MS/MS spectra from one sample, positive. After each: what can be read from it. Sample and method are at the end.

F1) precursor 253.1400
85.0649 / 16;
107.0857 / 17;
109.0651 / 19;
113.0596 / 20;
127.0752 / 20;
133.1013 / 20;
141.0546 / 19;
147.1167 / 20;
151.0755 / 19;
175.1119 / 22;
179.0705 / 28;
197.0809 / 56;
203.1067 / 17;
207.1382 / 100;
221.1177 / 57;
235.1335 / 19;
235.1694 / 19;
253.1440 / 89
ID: Small ions: 127.0752 C7H11O2+, 113.0596 C6H9O2+, 85.0649 C5H9O+. Formula: undetermined. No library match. tR 7.9 min.

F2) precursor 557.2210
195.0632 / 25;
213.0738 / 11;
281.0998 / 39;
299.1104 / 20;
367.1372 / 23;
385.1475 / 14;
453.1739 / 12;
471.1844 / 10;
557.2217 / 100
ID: [M+Na]+ of C24H38O13, probably CC(O)CC(=O)OC(C)CC(=O)OC(C)CC(=O)OC(C)CC(=O)OC(C)CC(=O)OC(C)CC(=O)O. Class: Carboxylic acids and derivatives. Confidence 0.79. tR 8.1 min.
Peak formulas, by exact mass: 557.2217 C24H38NaO13+ (precursor) | 471.1844 C20H32NaO11+ loss of C4H6O2 | 453.1739 C20H30NaO10+ loss of C4H8O3 | 385.1475 C16H26NaO9+ loss of C8H12O4 | 367.1372 C16H24NaO8+ loss of C8H14O5 | 299.1104 C12H20NaO7+ | 281.0998 C12H18NaO6+ | 213.0738 C8H14NaO5+ | 195.0632 C8H12NaO4+
Chance of each structure for C24H38O13 [M+Na]+: CC(O)CC(=O)OC(C)CC(=O)OC(C)CC(=O)OC(C)CC(=O)OC(C)CC(=O)OC(C)CC(=O)O: 0.79 | something else: 0.21

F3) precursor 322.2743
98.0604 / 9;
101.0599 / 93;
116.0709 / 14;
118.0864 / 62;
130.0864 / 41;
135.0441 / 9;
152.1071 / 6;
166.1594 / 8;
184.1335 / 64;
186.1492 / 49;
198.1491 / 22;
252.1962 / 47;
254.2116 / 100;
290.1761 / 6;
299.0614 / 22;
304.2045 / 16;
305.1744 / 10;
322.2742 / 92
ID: Likely formula C20H35NO2 ([M+H]+, ion C20H36NO2+). Confidence 0.89. tR 8.0 min.
Peak formulas, by exact mass: 322.2742 C20H36NO2+ (precursor) | 254.2116 C15H28NO2+ loss of C5H8 | 252.1962 C15H26NO2+ loss of C5H10 | 198.1491 C11H20NO2+ loss of C9H16 | 186.1492 C10H20NO2+ loss of C10H16 | 184.1335 C10H18NO2+ loss of C10H18 | 166.1594 C11H20N+ loss of C9H16O2 | 152.1071 C9H14NO+ loss of C11H22O | 135.0441 C8H7O2+ loss of C12H29N | 130.0864 C6H12NO2+ loss of C14H24 | 118.0864 C5H12NO2+ | 116.0709 C5H10NO2+ | 101.0599 C5H9O2+ | 98.0604 C5H8NO+

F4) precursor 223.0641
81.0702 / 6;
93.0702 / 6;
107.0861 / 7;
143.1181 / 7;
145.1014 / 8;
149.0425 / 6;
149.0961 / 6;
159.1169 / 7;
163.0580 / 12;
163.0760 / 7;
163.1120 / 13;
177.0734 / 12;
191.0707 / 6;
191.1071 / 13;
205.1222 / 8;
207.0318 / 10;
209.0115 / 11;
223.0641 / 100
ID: Small ions: 107.0861 C8H11+, 93.0702 C7H9+, 81.0702 C6H9+. Formula: undetermined. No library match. tR 8.1 min.

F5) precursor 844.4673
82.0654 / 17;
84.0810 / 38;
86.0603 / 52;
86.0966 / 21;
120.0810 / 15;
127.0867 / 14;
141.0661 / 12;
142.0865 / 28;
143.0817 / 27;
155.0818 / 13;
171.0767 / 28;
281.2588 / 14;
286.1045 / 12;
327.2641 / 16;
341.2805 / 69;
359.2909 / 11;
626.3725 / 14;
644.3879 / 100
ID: Small ions: 171.0767 C7H11N2O3+, 155.0818 C7H11N2O2+, 143.0817 C6H11N2O2+, 142.0865 C7H12NO2+, 141.0661 C6H9N2O2+, 127.0867 C6H11N2O+, 120.0810 C8H10N+, 86.0966 C5H12N+, 86.0603 C4H8NO+, 84.0810 C5H10N+, 82.0654 C5H8N+. Often a marker: 120.0810 (phenylalanine immonium), 86.0966 (leucine or isoleucine immonium), 84.0810 (lysine or pipecolate immonium); isomers are possible. Formula: undetermined. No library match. tR 8.0 min.

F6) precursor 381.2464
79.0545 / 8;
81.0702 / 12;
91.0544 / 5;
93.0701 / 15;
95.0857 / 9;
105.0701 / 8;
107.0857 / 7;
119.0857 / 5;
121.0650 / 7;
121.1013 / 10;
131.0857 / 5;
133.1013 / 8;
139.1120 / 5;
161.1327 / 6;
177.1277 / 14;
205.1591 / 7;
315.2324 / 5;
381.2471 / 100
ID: Ranked ion formulas (unconfirmed): C22H37O3S+ (100% of fragment height). Under C22H37O3S+: fragments: 315.2324 C21H31O2+, 205.1591 C14H21O+, 177.1277 C12H17O+, 161.1327 C12H17+, 139.1120 C9H15O+, 133.1013 C10H13+, 131.0857 C10H11+, 121.1013 C9H13+, 121.0650 C8H9O+, 119.0857 C9H11+, 107.0857 C8H11+, 105.0701 C8H9+, 95.0857 C7H11+, 93.0701 C7H9+, 91.0544 C7H7+, 81.0702 C6H9+, 79.0545 C6H7+. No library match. tR 8.1 min.

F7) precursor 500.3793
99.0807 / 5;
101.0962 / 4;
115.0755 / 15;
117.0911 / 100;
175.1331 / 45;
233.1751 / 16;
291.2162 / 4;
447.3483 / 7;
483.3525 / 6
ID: [M+NH4]+ of C24H50O9, probably PPG (8), CC(O)COC(C)COC(C)COC(C)COC(C)COC(C)COC(C)COC(C)CO. Class: Organooxygen compounds. Confidence 0.77. tR 7.8 min.
Peak formulas, by exact mass: 483.3525 C24H51O9+ loss of NH3 | 233.1751 C12H25O4+ | 175.1331 C9H19O3+ | 117.0911 C6H13O2+ | 115.0755 C6H11O2+ | 101.0962 C6H13O+ | 99.0807 C6H11O+
Chance of each structure for C24H50O9 [M+NH4]+: PPG (8), CC(O)COC(C)COC(C)COC(C)COC(C)COC(C)COC(C)COC(C)CO: 0.77 | OCCCOCCCOCCCOCCCOCCCOCCCOCCCOCCCO: 0.05 | CC(O)COC(C)COC(C)COC(C)COCC(C)OCC(C)OCC(C)OCC(C)O: 0.04 | something else: 0.14

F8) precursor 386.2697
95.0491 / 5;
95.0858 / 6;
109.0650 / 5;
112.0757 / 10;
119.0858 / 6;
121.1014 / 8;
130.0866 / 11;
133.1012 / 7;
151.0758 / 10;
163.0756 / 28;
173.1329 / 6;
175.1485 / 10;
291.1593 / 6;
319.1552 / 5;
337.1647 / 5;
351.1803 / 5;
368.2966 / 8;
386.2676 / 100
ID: Likely formula C24H35NO3 ([M+H]+, ion C24H36NO3+). Confidence 0.83. tR 8.2 min.
Peak formulas, by exact mass: 386.2676 C24H36NO3+ (precursor) | 175.1485 C13H19+ | 173.1329 C13H17+ | 163.0756 C10H11O2+ | 151.0758 C9H11O2+ | 133.1012 C10H13+ | 130.0866 C6H12NO2+ | 121.1014 C9H13+ | 119.0858 C9H11+ | 112.0757 C6H10NO+ | 109.0650 C7H9O+ | 95.0858 C7H11+ | 95.0491 C6H7O+

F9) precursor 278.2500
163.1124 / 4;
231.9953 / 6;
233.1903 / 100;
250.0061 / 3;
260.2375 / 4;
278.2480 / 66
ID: Tentative composition C18H32NO+. Confidence 0.77. tR 8.4 min.
Peak formulas, by exact mass: 278.2480 C18H32NO+ (precursor) | 260.2375 C18H30N+ loss of H2O | 233.1903 C16H25O+ loss of C2H7N | 163.1124 C11H15O+ loss of C7H17N

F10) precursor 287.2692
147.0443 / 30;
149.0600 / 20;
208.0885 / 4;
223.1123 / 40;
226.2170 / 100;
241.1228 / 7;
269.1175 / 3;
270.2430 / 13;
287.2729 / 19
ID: Likely formula C16H34N2O2 ([M+H]+, ion C16H35N2O2+). Confidence 0.88. tR 8.2 min.
Peak formulas, by exact mass: 287.2729 C16H35N2O2+ (precursor) | 270.2430 C16H32NO2+ loss of NH3 | 226.2170 C14H28NO+ loss of C2H7NO
Chance of each structure for C16H34N2O2 [M+H]+: N-[2-(2-hydroxyethylamino)ethyl]dodecanamide, CCCCCCCCCCCC(=O)NCCNCCO: 0.13 | something else: 0.87

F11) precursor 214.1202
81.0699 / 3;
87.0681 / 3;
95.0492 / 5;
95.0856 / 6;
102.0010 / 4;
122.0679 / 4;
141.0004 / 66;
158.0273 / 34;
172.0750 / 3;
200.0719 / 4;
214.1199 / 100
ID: Tentative composition C12H17NNaO+. Another ion of the same compound would help confirm this. tR 7.8 min.

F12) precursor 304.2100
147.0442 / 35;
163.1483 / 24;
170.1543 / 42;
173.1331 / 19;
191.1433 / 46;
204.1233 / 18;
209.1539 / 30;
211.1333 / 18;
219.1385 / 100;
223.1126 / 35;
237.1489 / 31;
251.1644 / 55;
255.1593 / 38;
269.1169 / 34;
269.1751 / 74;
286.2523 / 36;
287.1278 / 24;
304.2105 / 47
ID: Small ions: 173.1331 C13H17+, 163.1483 C12H19+. Formula: undetermined. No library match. tR 7.9 min.

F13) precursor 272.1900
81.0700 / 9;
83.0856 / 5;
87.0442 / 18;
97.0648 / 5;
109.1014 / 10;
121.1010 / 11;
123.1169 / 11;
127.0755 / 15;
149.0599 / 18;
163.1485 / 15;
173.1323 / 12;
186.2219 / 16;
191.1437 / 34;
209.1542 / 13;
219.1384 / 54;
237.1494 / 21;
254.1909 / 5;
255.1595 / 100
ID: Small ions: 163.1485 C12H19+, 123.1169 C9H15+, 121.1010 C9H13+, 109.1014 C8H13+, 83.0856 C6H11+, 81.0700 C6H9+. Formula: undetermined. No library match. tR 7.7 min.

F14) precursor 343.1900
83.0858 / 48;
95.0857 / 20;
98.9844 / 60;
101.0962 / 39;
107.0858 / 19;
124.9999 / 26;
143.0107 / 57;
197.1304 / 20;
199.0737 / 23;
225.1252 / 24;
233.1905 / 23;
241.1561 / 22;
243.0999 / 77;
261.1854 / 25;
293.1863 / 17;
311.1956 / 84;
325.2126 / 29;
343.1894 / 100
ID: Tentative composition C14H32O7P+. Confidence 0.82. tR 8.2 min.
Peak formulas, by exact mass: 343.1894 C14H32O7P+ (precursor) | 243.0999 C8H20O6P+ loss of C6H12O | 241.1561 C10H26O4P+ loss of C4H6O3 | 225.1252 C9H22O4P+ loss of C5H10O3 | 199.0737 C6H16O5P+ loss of C8H16O2 | 197.1304 C8H22O3P+ loss of C6H10O4 | 143.0107 C2H8O5P+ | 124.9999 C2H6O4P+ | 107.0858 C8H11+ | 101.0962 C6H13O+ | 98.9844 H4O4P+ | 95.0857 C7H11+ | 83.0858 C6H11+

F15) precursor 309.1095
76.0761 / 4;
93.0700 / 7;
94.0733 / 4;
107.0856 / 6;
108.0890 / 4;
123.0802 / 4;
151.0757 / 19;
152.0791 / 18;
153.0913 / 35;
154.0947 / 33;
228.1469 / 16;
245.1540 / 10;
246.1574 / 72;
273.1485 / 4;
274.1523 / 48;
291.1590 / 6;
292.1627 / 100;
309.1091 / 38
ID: Small ions: 153.0913 C9H13O2+, 107.0856 C8H11+, 93.0700 C7H9+. Formula: undetermined. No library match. tR 8.1 min.

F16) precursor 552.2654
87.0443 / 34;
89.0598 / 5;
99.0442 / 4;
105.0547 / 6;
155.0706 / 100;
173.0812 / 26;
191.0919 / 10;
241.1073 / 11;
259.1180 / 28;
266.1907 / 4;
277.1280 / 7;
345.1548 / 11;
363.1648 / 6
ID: [M+NH4]+ of C24H38O13, probably CC(O)CC(=O)OC(C)CC(=O)OC(C)CC(=O)OC(C)CC(=O)OC(C)CC(=O)OC(C)CC(=O)O. Class: Carboxylic acids and derivatives. Confidence 0.76. tR 8.1 min.
Peak formulas, by exact mass: 363.1648 C16H27O9+ loss of C8H15NO4 | 345.1548 C16H25O8+ | 277.1280 C12H21O7+ | 266.1907 C19H24N+ | 259.1180 C12H19O6+ | 241.1073 C12H17O5+ | 191.0919 C8H15O5+ | 173.0812 C8H13O4+ | 155.0706 C8H11O3+ | 105.0547 C4H9O3+ | 99.0442 C5H7O2+ | 89.0598 C4H9O2+ | 87.0443 C4H7O2+
Chance of each structure for C24H38O13 [M+NH4]+: CC(O)CC(=O)OC(C)CC(=O)OC(C)CC(=O)OC(C)CC(=O)OC(C)CC(=O)OC(C)CC(=O)O: 0.76 | something else: 0.24

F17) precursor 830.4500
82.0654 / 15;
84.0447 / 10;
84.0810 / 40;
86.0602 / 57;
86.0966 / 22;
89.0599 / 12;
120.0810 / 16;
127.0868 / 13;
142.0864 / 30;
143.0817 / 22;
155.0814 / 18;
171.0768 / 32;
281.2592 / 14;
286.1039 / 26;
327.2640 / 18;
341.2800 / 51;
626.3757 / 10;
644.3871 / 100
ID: Small ions: 171.0768 C7H11N2O3+, 155.0814 C7H11N2O2+, 143.0817 C6H11N2O2+, 142.0864 C7H12NO2+, 127.0868 C6H11N2O+, 120.0810 C8H10N+, 89.0599 C4H9O2+, 86.0966 C5H12N+, 86.0602 C4H8NO+, 84.0810 C5H10N+, 84.0447 C4H6NO+, 82.0654 C5H8N+. Often a marker: 120.0810 (phenylalanine immonium), 86.0966 (leucine or isoleucine immonium), 84.0810 (lysine or pipecolate immonium); isomers are possible. Formula: undetermined. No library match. tR 7.9 min.

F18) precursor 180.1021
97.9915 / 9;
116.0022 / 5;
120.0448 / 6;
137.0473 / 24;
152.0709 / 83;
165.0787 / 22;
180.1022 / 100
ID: [M+H]+ of C10H13NO2; best candidate, uncertain: ethyl 4-(methylamino)benzoate, CCOC(=O)c1ccc(NC)cc1. Class: Benzene and substituted derivatives. Confidence 0.54. tR 8.1 min.
Peak formulas, by exact mass: 180.1022 C10H14NO2+ (precursor) | 165.0787 C9H11NO2+• | 152.0709 C8H10NO2+ loss of C2H4 | 137.0473 C7H7NO2+• | 120.0448 C7H6NO+ loss of C3H8O
Chance of each structure for C10H13NO2 [M+H]+: ethyl 4-(methylamino)benzoate, CCOC(=O)c1ccc(NC)cc1: 0.54 | something else: 0.46

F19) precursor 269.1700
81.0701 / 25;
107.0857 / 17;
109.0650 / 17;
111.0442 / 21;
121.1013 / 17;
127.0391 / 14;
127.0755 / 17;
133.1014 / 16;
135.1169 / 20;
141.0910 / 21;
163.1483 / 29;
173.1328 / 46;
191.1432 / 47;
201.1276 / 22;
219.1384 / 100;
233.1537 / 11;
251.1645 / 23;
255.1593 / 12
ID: Small ions: 163.1483 C12H19+, 135.1169 C10H15+, 133.1014 C10H13+, 121.1013 C9H13+, 109.0650 C7H9O+, 107.0857 C8H11+, 81.0701 C6H9+. Formula: undetermined. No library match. tR 7.9 min.

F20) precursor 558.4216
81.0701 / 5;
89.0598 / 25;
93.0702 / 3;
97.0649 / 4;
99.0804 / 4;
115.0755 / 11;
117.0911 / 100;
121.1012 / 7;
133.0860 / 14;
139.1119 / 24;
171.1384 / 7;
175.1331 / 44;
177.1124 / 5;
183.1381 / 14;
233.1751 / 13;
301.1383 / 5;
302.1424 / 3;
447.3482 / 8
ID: Likely formula C27H56O10 ([M+NH4]+, ion C27H60NO10+). Class: Organooxygen compounds. Confidence 0.90. tR 8.4 min.
Peak formulas, by exact mass: 233.1751 C12H25O4+ | 183.1381 C11H19O2+ | 177.1124 C8H17O4+ | 175.1331 C9H19O3+ | 171.1384 C10H19O2+ | 139.1119 C9H15O+ | 133.0860 C6H13O3+ | 121.1012 C9H13+ | 117.0911 C6H13O2+ | 115.0755 C6H11O2+ | 89.0598 C4H9O2+ | 81.0701 C6H9+

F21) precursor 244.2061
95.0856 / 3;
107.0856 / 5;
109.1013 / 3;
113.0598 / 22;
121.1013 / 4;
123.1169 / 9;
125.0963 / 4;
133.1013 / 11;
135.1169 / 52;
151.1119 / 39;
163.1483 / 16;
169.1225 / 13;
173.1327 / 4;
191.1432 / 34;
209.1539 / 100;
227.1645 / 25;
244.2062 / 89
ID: Tentative composition C17H26N+. Another ion of the same compound would help confirm this. Much of the strong signal is not assigned to this ion. tR 8.0 min.

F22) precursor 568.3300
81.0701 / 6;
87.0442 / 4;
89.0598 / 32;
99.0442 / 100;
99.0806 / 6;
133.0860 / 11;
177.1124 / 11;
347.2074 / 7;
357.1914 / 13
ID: Ranked ion formulas (unconfirmed): C30H50NO7S+ (100% of fragment height). The first would be C30H49NO7S as [M+H]+. Under C30H50NO7S+: main product ions: 357.1914 C18H29O7+, 347.2074 C17H31O7+, 99.0806 C6H11O+, 99.0442 C5H7O2+, 81.0701 C6H9+. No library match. tR 8.3 min.

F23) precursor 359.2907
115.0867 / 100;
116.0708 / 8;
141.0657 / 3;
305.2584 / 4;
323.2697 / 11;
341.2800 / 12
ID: [M+H]+ of C19H38N2O4; probably 3-hydroxytetradecanoyl ornithine, CCCCCCCCCCCC(O)CC(=O)NC(CCCN)C(=O)O or a near isomer. Class: Carboxylic acids and derivatives. Confidence 0.72. tR 8.4 min.
Peak formulas, by exact mass: 341.2800 C19H37N2O3+ loss of H2O | 323.2697 C19H35N2O2+ loss of 2 H2O | 116.0708 C5H10NO2+ | 115.0867 C5H11N2O+
Chance of each structure for C19H38N2O4 [M+H]+: 3-hydroxytetradecanoyl ornithine, CCCCCCCCCCCC(O)CC(=O)NC(CCCN)C(=O)O: 0.72 | something else: 0.28

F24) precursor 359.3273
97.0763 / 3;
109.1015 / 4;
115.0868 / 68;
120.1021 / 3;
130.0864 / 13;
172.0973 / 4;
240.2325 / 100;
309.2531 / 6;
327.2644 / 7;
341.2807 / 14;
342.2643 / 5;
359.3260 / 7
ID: Tentative composition C20H43N2O3+. Confidence 0.73. tR 8.2 min.
Peak formulas, by exact mass: 359.3260 C20H43N2O3+ (precursor) | 240.2325 C15H30NO+ loss of C5H13NO2 | 130.0864 C6H12NO2+ | 115.0868 C5H11N2O+

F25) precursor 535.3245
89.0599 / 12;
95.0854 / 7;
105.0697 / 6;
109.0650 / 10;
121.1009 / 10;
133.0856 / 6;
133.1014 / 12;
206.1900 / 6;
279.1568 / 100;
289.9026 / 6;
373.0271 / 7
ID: Tentative composition C28H48NaO8+. Another ion of the same compound would help confirm this. Confidence 0.82. tR 8.3 min.
Peak formulas, by exact mass: 279.1568 C14H24NaO4+ | 133.1014 C10H13+ | 121.1009 C9H13+ | 109.0650 C7H9O+ | 105.0697 C8H9+ | 95.0854 C7H11+

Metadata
Source given for the study: environmental samples
Instrument: Q Exactive
Preparation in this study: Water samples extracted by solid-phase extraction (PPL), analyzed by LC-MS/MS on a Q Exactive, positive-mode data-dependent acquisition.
Extract: solid-phase extraction (PPL)
Material: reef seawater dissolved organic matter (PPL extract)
Setting: coral reef, Moorea
Dataset: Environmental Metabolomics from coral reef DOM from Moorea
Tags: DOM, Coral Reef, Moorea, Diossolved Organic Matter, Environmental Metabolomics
